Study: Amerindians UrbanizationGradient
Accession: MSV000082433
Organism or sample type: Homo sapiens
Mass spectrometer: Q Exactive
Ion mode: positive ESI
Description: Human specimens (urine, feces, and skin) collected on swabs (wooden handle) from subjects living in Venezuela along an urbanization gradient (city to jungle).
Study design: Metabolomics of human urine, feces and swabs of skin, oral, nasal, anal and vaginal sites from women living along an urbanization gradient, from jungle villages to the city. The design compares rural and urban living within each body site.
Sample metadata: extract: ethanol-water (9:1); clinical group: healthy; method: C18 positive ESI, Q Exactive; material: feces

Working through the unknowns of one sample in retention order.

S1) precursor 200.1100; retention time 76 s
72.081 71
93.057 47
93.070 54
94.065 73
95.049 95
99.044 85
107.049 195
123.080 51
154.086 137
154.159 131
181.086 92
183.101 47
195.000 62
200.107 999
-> Low-mass fragments fit 94.065 C6H8N+, 93.070 C7H9+, 72.081 C4H10N+.

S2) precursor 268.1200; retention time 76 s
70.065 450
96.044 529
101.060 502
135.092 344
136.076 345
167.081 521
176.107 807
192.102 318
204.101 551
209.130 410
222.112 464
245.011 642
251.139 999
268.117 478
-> Low-mass fragments fit 135.092 C8H11N2+, 70.065 C4H8N+. Commonly read as 70.065 (proline immonium), though other structures fit.

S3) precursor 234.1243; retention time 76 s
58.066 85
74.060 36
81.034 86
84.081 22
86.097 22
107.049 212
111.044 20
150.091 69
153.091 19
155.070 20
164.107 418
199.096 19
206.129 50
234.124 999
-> C12H16N3O2+; most likely C12H15N3O2 as [M+H]+. No structure assigned.
Ranked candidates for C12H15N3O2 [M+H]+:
- CC1(C)C(=O)NC(=N)N1Cc1cccc(O)c1 (0.05)
- CN1C(N)=NC(=O)C1(C)Cc1ccc(O)cc1 (in silico) (0.05)
- CC1(CCc2ccc(O)cc2)NC(=O)NC1=N (0.03)
- none of these (0.87)
Peaks:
- 234.124: C12H16N3O2+ (precursor)
- 206.129: C11H16N3O+ (CO lost)
- 164.107: C10H14NO+ (C2H2N2O lost)
- 153.091: C9H13O2+ (C3H3N3 lost)
- 150.091: C9H12NO+ (C3H4N2O lost)
- 111.044: C6H7O2+ (C6H9N3 lost)
- 107.049: C7H7O+ (C5H9N3O lost)
- 86.097: C5H12N+ (C7H4N2O2 lost)
- 84.081: C5H10N+ (C7H6N2O2 lost)
- 81.034: C5H5O+ (C7H11N3O lost)
- 74.060: C3H8NO+ (C9H8N2O lost)
- 58.066: C3H8N+ (C9H8N2O2 lost)

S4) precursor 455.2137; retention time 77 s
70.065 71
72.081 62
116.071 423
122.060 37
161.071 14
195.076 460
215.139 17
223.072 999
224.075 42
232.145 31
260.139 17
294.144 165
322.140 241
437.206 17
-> Tentative composition C20H31N4O8+. The call may need more than this one scan.
Peaks:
- 322.140: C15H20N3O5+ (C5H11NO3 lost)
- 294.144: C14H20N3O4+ (C6H11NO4 lost)
- 223.072: C10H11N2O4+
- 195.076: C9H11N2O3+
- 116.071: C5H10NO2+
- 72.081: C4H10N+
- 70.065: C4H8N+

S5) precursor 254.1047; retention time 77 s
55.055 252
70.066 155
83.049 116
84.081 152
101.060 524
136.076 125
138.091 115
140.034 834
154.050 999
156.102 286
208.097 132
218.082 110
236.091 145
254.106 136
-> Low-mass fragments fit 84.081 C5H10N+, 70.066 C4H8N+, 55.055 C4H7+. Commonly read as 84.081 (lysine or pipecolate immonium), 70.066 (proline immonium), though other structures fit. Tentative formulas, best first: C9H20NO5S+ (77% of fragment height).

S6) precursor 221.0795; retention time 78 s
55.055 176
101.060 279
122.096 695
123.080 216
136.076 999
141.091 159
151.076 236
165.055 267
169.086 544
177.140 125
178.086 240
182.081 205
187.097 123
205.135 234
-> Low-mass fragments fit 55.055 C4H7+.

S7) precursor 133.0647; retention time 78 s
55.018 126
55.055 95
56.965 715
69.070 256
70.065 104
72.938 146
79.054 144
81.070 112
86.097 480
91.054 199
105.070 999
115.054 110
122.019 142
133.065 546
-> Losses from the precursor: H2O to 115.054, CO to 105.070, C2H2O to 91.054, C6H6 to 55.018. Low-mass fragments fit 115.054 C9H7+, 105.070 C8H9+, 91.054 C7H7+, 86.097 C5H12N+, 79.054 C6H7+, 70.065 C4H8N+, 69.070 C5H9+, 55.055 C4H7+, 55.018 C3H3O+. Commonly read as 91.054 (benzyl or tropylium), 86.097 (leucine or isoleucine immonium), though other structures fit.

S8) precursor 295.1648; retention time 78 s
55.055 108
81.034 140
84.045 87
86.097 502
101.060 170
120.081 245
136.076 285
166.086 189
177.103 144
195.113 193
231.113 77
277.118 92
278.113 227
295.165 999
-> [M+H]+ of C15H22N2O4; probably H-Leu-Tyr-OH, CC(C)CC(N)C(=O)NC(Cc1ccc(O)cc1)C(=O)O or a near isomer. Class: Carboxylic acids and derivatives.
Ranked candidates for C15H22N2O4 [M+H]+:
- H-Leu-Tyr-OH, CC(C)CC(N)C(=O)NC(Cc1ccc(O)cc1)C(=O)O (0.29)
- Ile-Tyr, CCC(C)C(N)C(=O)NC(Cc1ccc(O)cc1)C(=O)O (0.11)
- 2-(6-aminohexanoylamino)-3-(4-hydroxyphenyl)propanoic acid, NCCCCCC(=O)NC(Cc1ccc(O)cc1)C(=O)O (0.06)
- H-Tyr-Leu-OH, CC(C)CC(NC(=O)C(N)Cc1ccc(O)cc1)C(=O)O (0.03)
- none of these (0.51)
Peaks:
- 295.165: C15H23N2O4+ (precursor)
- 231.113: C13H15N2O2+ (C2H8O2 lost)
- 195.113: C10H15N2O2+ (C5H8O2 lost)
- 177.103: C10H13N2O+ (C5H10O3 lost)
- 166.086: C9H12NO2+ (C6H11NO2 lost)
- 136.076: C8H10NO+ (C7H13NO3 lost)
- 120.081: C8H10N+ (C7H13NO4 lost)
- 101.060: C5H9O2+ (C10H14N2O2 lost)
- 86.097: C5H12N+
- 84.045: C4H6NO+
- 81.034: C5H5O+
- 55.055: C4H7+

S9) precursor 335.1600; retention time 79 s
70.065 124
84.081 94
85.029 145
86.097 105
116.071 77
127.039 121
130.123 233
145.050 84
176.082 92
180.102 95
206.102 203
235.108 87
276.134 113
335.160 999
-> Tentative composition C17H23N2O5+. This ion alone may not settle the call.
Peaks:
- 335.160: C17H23N2O5+ (precursor)
- 276.134: C16H20O4+•
- 235.108: C12H15N2O3+ (C5H8O2 lost)
- 206.102: C8H16NO5+ (C9H7N lost)
- 180.102: C10H14NO2+ (C7H9NO3 lost)
- 176.082: C11H12O2+•
- 145.050: C6H9O4+ (C11H14N2O lost)
- 130.123: C7H16NO+
- 127.039: C6H7O3+
- 116.071: C5H10NO2+
- 86.097: C5H12N+
- 85.029: C4H5O2+
- 84.081: C5H10N+
- 70.065: C4H8N+

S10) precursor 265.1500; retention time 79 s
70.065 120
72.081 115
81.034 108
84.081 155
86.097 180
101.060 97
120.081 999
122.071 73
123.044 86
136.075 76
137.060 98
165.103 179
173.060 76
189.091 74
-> Low-mass fragments fit 120.081 C8H10N+, 86.097 C5H12N+, 84.081 C5H10N+, 72.081 C4H10N+, 70.065 C4H8N+. Commonly read as 120.081 (phenylalanine immonium), 86.097 (leucine or isoleucine immonium), 84.081 (lysine or pipecolate immonium), though other structures fit.

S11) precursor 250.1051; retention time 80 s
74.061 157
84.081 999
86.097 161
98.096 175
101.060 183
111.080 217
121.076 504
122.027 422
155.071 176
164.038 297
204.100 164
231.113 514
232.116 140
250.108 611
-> Tentative composition C13H16NO4+. This scan alone may not settle the call.
Peaks:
- 250.108: C13H16NO4+ (precursor)
- 155.071: C8H11O3+ (C5H5NO lost)
- 111.080: C7H11O+ (C6H5NO3 lost)
- 101.060: C5H9O2+ (C8H7NO2 lost)
- 98.096: C6H12N+ (C7H4O4 lost)
- 86.097: C5H12N+ (C8H4O4 lost)
- 84.081: C5H10N+ (C8H6O4 lost)
- 74.061: C3H8NO+ (C10H8O3 lost)

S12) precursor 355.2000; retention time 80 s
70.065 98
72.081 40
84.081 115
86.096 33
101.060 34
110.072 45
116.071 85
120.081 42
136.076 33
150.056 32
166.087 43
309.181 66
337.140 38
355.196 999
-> Low-mass fragments fit 120.081 C8H10N+, 116.071 C5H10NO2+, 86.096 C5H12N+, 84.081 C5H10N+, 72.081 C4H10N+, 70.065 C4H8N+. Commonly read as 120.081 (phenylalanine immonium), 86.096 (leucine or isoleucine immonium), 84.081 (lysine or pipecolate immonium), though other structures fit. Tentative formulas, best first: C21H27N2O3+ (81% of fragment height).

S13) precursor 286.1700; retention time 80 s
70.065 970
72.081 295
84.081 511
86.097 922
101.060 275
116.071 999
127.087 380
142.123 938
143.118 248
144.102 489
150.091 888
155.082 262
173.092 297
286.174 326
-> Low-mass fragments fit 86.097 C5H12N+, 84.081 C5H10N+, 72.081 C4H10N+, 70.065 C4H8N+. Commonly read as 86.097 (leucine or isoleucine immonium), 84.081 (lysine or pipecolate immonium), 70.065 (proline immonium), though other structures fit.

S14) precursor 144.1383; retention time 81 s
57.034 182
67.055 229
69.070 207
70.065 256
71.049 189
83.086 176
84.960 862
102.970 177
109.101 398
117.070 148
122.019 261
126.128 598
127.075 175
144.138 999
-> C8H18NO+; most likely C8H17NO as [M+H]+. No structure assigned.
Peaks:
- 144.138: C8H18NO+ (precursor)
- 126.128: C8H16N+ (H2O lost)
- 109.101: C8H13+ (H2O + NH3 lost)
- 83.086: C6H11+ (C2H7NO lost)
- 71.049: C4H7O+ (C4H11N lost)
- 70.065: C4H8N+ (C4H10O lost)
- 69.070: C5H9+ (C3H9NO lost)
- 67.055: C5H7+ (C3H11NO lost)
- 57.034: C3H5O+ (C5H13N lost)

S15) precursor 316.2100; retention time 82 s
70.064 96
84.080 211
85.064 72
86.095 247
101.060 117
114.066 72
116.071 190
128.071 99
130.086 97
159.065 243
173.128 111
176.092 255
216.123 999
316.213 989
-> Tentatively COC(=O)CCC(=O)OCCN1C(C)(C)CC(O)CC1(C)C (C16H29NO5, [M+H]+).
Ranked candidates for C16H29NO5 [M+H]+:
- COC(=O)CCC(=O)OCCN1C(C)(C)CC(O)CC1(C)C (0.55)
- C=C(CC(=O)OC)OOCCN1C(C)(C)CC(O)CC1(C)C (0.04)
- none of these (0.41)
Peaks:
- 316.213: C16H30NO5+ (precursor)
- 216.123: C10H18NO4+ (C6H12O lost)
- 176.092: C7H14NO4+ (C9H16O lost)
- 159.065: C7H11O4+ (C9H19NO lost)
- 130.086: C6H12NO2+ (C10H18O3 lost)
- 128.071: C6H10NO2+ (C10H20O3 lost)
- 116.071: C5H10NO2+
- 101.060: C5H9O2+
- 86.095: C5H12N+
- 85.064: C5H9O+
- 84.080: C5H10N+
- 70.064: C4H8N+
